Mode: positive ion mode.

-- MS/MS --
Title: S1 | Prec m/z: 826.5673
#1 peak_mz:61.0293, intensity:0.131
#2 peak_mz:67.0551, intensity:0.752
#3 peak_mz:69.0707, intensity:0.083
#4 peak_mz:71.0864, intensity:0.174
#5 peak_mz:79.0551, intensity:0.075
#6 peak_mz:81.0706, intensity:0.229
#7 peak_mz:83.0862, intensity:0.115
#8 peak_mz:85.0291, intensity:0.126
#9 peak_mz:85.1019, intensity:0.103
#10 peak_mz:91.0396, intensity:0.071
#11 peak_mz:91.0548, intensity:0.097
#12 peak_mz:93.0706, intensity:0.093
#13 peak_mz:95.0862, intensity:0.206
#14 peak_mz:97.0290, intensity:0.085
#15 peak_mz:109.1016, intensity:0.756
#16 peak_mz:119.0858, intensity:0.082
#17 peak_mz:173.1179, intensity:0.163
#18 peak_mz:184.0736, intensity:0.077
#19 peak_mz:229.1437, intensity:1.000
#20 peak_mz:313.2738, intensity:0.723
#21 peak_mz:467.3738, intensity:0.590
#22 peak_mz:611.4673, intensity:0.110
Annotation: Low-mass fragments fit 173.1179 C9H17O3+, 119.0858 C9H11+, 109.1016 C8H13+, 97.0290 C5H5O2+, 95.0862 C7H11+, 91.0548 C7H7+, 91.0396 C3H7O3+. Energy setting: 27.5.

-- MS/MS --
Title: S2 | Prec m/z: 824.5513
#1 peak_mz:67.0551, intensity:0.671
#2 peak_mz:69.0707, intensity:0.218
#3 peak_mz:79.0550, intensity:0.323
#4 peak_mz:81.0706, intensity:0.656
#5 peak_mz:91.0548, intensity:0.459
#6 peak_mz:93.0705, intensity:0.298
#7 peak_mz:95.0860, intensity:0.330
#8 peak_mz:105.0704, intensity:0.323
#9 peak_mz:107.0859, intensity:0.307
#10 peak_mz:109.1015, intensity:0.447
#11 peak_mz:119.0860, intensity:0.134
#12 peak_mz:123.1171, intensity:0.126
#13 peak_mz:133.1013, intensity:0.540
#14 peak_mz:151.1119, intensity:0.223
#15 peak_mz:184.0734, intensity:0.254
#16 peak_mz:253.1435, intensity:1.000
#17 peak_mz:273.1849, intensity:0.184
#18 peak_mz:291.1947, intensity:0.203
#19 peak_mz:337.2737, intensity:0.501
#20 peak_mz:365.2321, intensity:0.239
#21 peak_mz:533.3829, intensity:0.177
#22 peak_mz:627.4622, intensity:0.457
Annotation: Low-mass fragments fit 151.1119 C10H15O+, 133.1013 C10H13+, 123.1171 C9H15+, 119.0860 C9H11+, 109.1015 C8H13+, 107.0859 C8H11+, 105.0704 C8H9+, 95.0860 C7H11+, 93.0705 C7H9+, 91.0548 C7H7+. Energy setting: 27.5.

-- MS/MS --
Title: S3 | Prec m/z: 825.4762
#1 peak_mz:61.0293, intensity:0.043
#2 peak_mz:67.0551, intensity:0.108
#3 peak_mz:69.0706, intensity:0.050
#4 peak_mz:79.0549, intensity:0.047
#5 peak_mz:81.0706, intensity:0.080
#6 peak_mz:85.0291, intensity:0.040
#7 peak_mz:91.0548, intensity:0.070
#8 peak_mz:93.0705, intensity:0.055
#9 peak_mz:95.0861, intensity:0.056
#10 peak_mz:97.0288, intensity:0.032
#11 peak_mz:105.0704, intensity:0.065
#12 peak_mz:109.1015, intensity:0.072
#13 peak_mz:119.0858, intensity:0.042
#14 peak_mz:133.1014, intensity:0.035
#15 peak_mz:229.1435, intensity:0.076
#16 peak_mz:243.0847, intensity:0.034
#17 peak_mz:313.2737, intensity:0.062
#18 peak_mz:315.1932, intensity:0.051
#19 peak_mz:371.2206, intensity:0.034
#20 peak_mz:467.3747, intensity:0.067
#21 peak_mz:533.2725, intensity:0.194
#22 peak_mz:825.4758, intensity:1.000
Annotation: Low-mass fragments fit 133.1014 C10H13+, 119.0858 C9H11+, 109.1015 C8H13+, 105.0704 C8H9+, 97.0288 C5H5O2+, 95.0861 C7H11+, 93.0705 C7H9+, 91.0548 C7H7+. Energy setting: 27.5.

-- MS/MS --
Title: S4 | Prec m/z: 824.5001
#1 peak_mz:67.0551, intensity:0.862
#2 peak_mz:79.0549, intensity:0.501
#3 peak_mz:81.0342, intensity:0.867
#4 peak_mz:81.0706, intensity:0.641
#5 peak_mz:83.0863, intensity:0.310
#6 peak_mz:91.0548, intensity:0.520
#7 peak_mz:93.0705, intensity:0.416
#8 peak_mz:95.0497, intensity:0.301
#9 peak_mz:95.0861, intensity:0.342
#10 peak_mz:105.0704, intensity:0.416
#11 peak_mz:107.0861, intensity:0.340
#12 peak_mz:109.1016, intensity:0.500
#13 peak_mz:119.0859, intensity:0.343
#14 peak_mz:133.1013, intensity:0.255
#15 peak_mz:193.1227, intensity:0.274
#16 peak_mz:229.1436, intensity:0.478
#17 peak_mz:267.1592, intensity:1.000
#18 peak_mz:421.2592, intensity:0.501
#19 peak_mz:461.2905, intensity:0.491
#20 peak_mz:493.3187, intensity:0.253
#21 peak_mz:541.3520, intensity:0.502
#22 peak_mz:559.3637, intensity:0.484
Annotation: Low-mass fragments fit 133.1013 C10H13+, 119.0859 C9H11+, 109.1016 C8H13+, 107.0861 C8H11+, 105.0704 C8H9+, 95.0861 C7H11+, 95.0497 C6H7O+, 93.0705 C7H9+, 91.0548 C7H7+. Energy setting: 27.5.

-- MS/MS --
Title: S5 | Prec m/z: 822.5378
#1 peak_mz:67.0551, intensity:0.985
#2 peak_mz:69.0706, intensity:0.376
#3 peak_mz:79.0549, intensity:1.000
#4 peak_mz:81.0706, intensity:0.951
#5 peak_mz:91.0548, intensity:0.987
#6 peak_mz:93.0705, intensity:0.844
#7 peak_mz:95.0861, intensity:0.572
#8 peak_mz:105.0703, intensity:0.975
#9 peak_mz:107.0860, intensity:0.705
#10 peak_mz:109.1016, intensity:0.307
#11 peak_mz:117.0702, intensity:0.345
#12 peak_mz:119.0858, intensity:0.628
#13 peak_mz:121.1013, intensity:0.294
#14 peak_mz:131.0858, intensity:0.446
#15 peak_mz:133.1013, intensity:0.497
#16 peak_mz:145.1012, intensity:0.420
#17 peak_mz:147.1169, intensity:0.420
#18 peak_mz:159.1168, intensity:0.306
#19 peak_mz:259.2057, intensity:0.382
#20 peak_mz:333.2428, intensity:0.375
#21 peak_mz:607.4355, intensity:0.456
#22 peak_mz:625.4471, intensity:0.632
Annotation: Low-mass fragments fit 159.1168 C12H15+, 147.1169 C11H15+, 145.1012 C11H13+, 133.1013 C10H13+, 131.0858 C10H11+, 121.1013 C9H13+, 119.0858 C9H11+, 117.0702 C9H9+, 109.1016 C8H13+, 107.0860 C8H11+, 105.0703 C8H9+, 95.0861 C7H11+, 93.0705 C7H9+, 91.0548 C7H7+. Energy setting: 27.5.

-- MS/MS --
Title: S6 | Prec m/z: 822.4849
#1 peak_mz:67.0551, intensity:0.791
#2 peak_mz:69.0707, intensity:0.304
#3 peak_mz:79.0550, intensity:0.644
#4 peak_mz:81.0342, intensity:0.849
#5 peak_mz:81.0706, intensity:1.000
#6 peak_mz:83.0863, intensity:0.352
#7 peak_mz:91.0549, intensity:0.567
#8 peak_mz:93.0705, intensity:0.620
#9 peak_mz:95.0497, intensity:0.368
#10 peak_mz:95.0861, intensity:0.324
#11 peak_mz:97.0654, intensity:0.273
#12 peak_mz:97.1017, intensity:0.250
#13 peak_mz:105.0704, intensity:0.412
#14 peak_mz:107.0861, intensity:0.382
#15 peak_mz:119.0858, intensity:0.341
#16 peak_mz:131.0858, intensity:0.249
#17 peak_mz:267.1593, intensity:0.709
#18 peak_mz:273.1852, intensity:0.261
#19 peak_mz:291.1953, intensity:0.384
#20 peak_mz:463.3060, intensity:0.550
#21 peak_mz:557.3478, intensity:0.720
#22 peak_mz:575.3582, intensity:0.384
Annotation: Low-mass fragments fit 131.0858 C10H11+, 119.0858 C9H11+, 107.0861 C8H11+, 105.0704 C8H9+, 97.1017 C7H13+, 97.0654 C6H9O+, 95.0861 C7H11+, 95.0497 C6H7O+, 93.0705 C7H9+. Energy setting: 27.5.

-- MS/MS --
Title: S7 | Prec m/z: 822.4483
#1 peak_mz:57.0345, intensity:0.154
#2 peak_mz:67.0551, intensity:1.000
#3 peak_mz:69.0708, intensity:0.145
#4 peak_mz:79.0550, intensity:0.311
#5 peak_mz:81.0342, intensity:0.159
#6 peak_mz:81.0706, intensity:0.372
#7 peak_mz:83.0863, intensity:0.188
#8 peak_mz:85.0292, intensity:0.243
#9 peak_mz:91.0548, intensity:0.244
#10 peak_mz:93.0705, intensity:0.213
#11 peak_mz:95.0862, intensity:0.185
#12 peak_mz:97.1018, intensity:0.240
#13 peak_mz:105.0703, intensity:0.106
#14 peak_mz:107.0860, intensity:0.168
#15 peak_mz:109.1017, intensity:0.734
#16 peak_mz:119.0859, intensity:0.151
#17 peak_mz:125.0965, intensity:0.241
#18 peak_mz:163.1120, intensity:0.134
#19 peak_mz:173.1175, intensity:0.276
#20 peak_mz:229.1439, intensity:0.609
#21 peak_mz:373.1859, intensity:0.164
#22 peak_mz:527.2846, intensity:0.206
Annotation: Low-mass fragments fit 173.1175 C9H17O3+, 163.1120 C11H15O+, 125.0965 C8H13O+, 119.0859 C9H11+, 109.1017 C8H13+, 107.0860 C8H11+, 105.0703 C8H9+, 97.1018 C7H13+, 95.0862 C7H11+, 93.0705 C7H9+, 91.0548 C7H7+. Energy setting: 27.5.

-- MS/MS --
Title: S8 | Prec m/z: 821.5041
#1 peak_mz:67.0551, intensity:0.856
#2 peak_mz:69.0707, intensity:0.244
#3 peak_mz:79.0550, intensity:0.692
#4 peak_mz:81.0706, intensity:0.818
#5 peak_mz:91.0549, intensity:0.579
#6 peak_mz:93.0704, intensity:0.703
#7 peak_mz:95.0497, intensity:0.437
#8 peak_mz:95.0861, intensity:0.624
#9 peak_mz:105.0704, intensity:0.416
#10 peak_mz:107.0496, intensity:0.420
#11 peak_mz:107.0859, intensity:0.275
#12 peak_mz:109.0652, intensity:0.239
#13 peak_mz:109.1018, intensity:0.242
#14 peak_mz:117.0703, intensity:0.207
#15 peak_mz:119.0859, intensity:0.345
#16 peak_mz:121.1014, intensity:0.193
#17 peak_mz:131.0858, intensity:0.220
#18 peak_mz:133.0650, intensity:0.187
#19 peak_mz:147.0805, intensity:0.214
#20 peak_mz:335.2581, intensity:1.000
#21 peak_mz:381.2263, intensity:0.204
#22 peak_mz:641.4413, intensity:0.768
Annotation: Precursor loses C6H12O6 to 641.4413. Low-mass fragments fit 131.0858 C10H11+, 121.1014 C9H13+, 119.0859 C9H11+, 117.0703 C9H9+, 109.1018 C8H13+, 109.0652 C7H9O+, 107.0859 C8H11+, 107.0496 C7H7O+, 105.0704 C8H9+, 95.0861 C7H11+, 95.0497 C6H7O+, 93.0704 C7H9+, 91.0549 C7H7+. Energy setting: 27.5.

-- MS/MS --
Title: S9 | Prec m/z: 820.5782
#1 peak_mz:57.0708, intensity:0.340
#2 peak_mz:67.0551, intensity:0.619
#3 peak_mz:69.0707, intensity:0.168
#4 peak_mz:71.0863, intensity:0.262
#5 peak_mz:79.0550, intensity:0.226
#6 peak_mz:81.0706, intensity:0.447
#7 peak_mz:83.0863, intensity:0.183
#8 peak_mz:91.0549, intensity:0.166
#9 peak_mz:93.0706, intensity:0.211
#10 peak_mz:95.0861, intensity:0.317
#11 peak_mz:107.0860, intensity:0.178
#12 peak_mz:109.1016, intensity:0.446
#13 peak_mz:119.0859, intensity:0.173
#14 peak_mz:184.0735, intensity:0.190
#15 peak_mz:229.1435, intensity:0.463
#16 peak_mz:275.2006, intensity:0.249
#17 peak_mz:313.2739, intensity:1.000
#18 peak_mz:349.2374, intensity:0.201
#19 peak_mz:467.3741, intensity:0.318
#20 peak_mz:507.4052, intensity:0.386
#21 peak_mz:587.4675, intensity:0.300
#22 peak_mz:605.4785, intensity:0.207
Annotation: Low-mass fragments fit 119.0859 C9H11+, 109.1016 C8H13+, 107.0860 C8H11+, 95.0861 C7H11+, 93.0706 C7H9+, 91.0549 C7H7+. Energy setting: 27.5.

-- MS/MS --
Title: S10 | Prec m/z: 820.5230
#1 peak_mz:67.0551, intensity:0.710, assignment:C5H7+
#2 peak_mz:69.0708, intensity:0.429, assignment:C5H9+
#3 peak_mz:79.0550, intensity:0.739, assignment:C6H7+
#4 peak_mz:81.0706, intensity:0.610, assignment:C6H9+
#5 peak_mz:91.0549, intensity:0.732, assignment:C7H7+
#6 peak_mz:93.0705, intensity:0.647, assignment:C7H9+
#7 peak_mz:95.0862, intensity:0.399, assignment:C7H11+
#8 peak_mz:97.1018, intensity:0.227, assignment:C7H13+
#9 peak_mz:105.0704, intensity:0.684, assignment:C8H9+
#10 peak_mz:107.0861, intensity:0.394, assignment:C8H11+
#11 peak_mz:117.0703, intensity:0.335, assignment:C9H9+
#12 peak_mz:119.0859, intensity:0.543, assignment:C9H11+
#13 peak_mz:131.0858, intensity:0.315, assignment:C10H11+
#14 peak_mz:133.1014, intensity:0.386, assignment:C10H13+
#15 peak_mz:145.1014, intensity:0.236, assignment:C11H13+
#16 peak_mz:147.1171, intensity:0.284, assignment:C11H15+
#17 peak_mz:159.1170, intensity:0.232, assignment:C12H15+
#18 peak_mz:259.2059, intensity:0.418, assignment:C18H27O+
#19 peak_mz:291.1957, intensity:1.000, assignment:C18H27O3+
#20 peak_mz:333.2430, intensity:0.445, assignment:C21H33O3+
#21 peak_mz:365.2326, intensity:0.379, assignment:C21H33O5+
#22 peak_mz:623.4307, intensity:0.451, assignment:C39H59O6+
Annotation: Best ion formula, uncertain: C45H74NO12+. Energy setting: 27.5.
Chance of each structure for C45H70O12 [M+NH4]+: arabidopside B, CCC=CCC1C(=O)C=CC1CCCCCCCC(=O)OCC(COC1OC(CO)C(O)C(O)C1O)OC(=O)CCCCCCCC1C=CC(=O)C1CC=CCC: 0.26; other: 0.74

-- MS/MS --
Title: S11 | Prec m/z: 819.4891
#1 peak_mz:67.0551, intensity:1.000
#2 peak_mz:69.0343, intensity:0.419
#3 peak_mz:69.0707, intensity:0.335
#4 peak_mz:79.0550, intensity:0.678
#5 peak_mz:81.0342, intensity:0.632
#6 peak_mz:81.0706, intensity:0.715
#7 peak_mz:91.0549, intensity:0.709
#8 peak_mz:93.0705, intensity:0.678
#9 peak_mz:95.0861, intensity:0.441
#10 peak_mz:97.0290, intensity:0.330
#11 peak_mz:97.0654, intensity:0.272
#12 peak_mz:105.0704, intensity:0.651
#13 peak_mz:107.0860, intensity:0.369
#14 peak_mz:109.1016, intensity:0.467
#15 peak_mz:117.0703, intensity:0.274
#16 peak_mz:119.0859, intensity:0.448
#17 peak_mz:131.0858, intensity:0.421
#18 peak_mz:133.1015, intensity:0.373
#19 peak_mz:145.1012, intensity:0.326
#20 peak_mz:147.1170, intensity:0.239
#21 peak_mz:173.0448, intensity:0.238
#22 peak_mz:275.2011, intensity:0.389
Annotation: Low-mass fragments fit 173.0448 C7H9O5+, 147.1170 C11H15+, 145.1012 C11H13+, 133.1015 C10H13+, 131.0858 C10H11+, 119.0859 C9H11+, 117.0703 C9H9+, 109.1016 C8H13+, 107.0860 C8H11+, 105.0704 C8H9+, 97.0654 C6H9O+, 97.0290 C5H5O2+, 95.0861 C7H11+, 93.0705 C7H9+, 91.0549 C7H7+. Energy setting: 27.5.

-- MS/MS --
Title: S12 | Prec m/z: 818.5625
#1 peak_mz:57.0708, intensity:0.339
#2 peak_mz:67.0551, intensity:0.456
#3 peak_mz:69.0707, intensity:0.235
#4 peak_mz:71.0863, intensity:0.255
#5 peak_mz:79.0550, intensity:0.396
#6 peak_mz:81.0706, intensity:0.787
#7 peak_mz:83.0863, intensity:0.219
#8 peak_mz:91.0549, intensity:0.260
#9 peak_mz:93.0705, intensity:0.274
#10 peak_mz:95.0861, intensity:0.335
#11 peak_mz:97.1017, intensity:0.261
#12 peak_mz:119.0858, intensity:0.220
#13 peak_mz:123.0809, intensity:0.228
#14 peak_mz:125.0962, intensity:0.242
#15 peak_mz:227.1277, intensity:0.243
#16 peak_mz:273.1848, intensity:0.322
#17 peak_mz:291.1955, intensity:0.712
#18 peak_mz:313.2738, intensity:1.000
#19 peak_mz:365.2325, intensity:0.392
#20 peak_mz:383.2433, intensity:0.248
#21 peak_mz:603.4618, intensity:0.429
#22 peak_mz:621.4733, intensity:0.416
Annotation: Low-mass fragments fit 125.0962 C8H13O+, 123.0809 C8H11O+, 119.0858 C9H11+, 97.1017 C7H13+, 95.0861 C7H11+, 93.0705 C7H9+, 91.0549 C7H7+. Energy setting: 27.5.

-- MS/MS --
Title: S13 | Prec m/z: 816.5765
#1 peak_mz:60.0817, intensity:0.056, assignment:C3H10N+
#2 peak_mz:86.0971, intensity:0.276, assignment:C5H12N+
#3 peak_mz:125.0001, intensity:0.192, assignment:C2H6O4P+
#4 peak_mz:184.0735, intensity:1.000, assignment:C5H15NO4P+
Annotation: Best ion formula, uncertain: C44H83NO10P+. Likely class: Glycerophospholipids. Energy setting: 27.5.

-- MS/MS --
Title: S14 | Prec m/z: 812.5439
#1 peak_mz:60.0817, intensity:0.072, assignment:C3H10N+
#2 peak_mz:71.0738, intensity:0.044
#3 peak_mz:86.0971, intensity:0.326, assignment:C5H12N+
#4 peak_mz:125.0002, intensity:0.233, assignment:C2H6O4P+
#5 peak_mz:184.0735, intensity:1.000, assignment:C5H15NO4P+
#6 peak_mz:776.5230, intensity:0.048, assignment:C44H75NO8P+ (2 H2O lost)
Annotation: C44H79NO10P+; most likely C44H78NO10P as [M+H]+. No structure assigned. Likely class: Glycerophospholipids. Energy setting: 27.5.

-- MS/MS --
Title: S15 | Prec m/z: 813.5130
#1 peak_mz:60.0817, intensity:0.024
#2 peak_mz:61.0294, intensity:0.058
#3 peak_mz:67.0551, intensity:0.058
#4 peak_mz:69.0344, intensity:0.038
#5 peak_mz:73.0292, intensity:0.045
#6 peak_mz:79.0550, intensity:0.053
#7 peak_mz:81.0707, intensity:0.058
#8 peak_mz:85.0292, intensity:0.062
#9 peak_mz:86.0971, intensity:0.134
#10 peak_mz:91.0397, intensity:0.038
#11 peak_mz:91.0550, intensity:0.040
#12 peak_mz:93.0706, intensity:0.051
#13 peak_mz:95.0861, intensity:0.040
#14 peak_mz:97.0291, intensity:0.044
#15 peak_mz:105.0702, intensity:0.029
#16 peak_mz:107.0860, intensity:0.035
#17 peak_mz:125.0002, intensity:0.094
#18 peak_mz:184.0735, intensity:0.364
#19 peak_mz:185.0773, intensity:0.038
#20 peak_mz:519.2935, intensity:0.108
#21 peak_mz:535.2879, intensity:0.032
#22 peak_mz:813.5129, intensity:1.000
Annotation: Low-mass fragments fit 107.0860 C8H11+, 105.0702 C8H9+, 97.0291 C5H5O2+, 95.0861 C7H11+. Energy setting: 27.5.

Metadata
Study organism: Saraca dives
Mass spectrometer: Q Exactive
Data set: Reference metabolome of Saraca dives, several tissues, redundant spectra removed
